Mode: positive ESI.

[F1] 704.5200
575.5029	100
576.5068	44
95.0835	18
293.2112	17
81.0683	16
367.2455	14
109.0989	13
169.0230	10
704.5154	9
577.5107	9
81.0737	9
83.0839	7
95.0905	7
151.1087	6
Tentatively CCCCC=CCC=CCCCCCCCC(=O)OC(COC(=O)CCCCCCCCCCCCCCCC)COP(=O)(O)OC or a related isomer (C38H71O8P, [M+NH4]+). Class: Glycerophospholipids. A better scan would help confirm this. Estimated probability 0.52. It comes off at 384 s.
Peak formulas, by exact mass: m/z 293.2112 C18H29O3+ | m/z 575.5029 C37H67O4+
Candidates for C38H71O8P [M+NH4]+, with the chance of each: CCCCCC=CCC=CCCCCCCCC(=O)OC(COC(=O)CCCCCCCCCCCCCCC)COP(=O)(O)OC: 0.27 | CCCCC=CCC=CCCCCCCCC(=O)OC(COC(=O)CCCCCCCCCCCCCCCC)COP(=O)(O)OC: 0.04 | not listed: 0.69

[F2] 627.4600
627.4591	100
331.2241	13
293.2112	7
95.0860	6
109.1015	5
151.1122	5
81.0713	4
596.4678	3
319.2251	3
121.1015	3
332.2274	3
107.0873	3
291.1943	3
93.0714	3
Ion formula probably C37H64NaO6+. Estimated probability 0.59. It comes off at 385 s.
Peak formulas, by exact mass: m/z 95.0860 C7H11+ | m/z 109.1015 C8H13+ | m/z 151.1122 C10H15O+ | m/z 291.1943 C16H28NaO3+ | m/z 293.2112 C18H29O3+ | m/z 319.2251 C18H32NaO3+ | m/z 331.2241 C19H32NaO3+ | m/z 627.4591 precursor

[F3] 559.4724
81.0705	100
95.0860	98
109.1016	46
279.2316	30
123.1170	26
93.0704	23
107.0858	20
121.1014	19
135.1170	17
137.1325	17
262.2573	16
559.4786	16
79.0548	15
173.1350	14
Ion formula probably C36H63O4+. Estimated probability 0.82. It comes off at 386 s.
Peak formulas, by exact mass: m/z 79.0548 C6H7+ | m/z 81.0705 C6H9+ | m/z 93.0704 C7H9+ | m/z 95.0860 C7H11+ | m/z 107.0858 C8H11+ | m/z 109.1016 C8H13+ | m/z 135.1170 C10H15+ | m/z 137.1325 C10H17+ | m/z 279.2316 C18H31O2+ | m/z 559.4786 precursor

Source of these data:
Organism or sample type: Zea mays
Instrument: Q-Exactive
Method: Q-Exactive LC-MS/MS
Health: healthy
Title: 3D-Maize I
MassIVE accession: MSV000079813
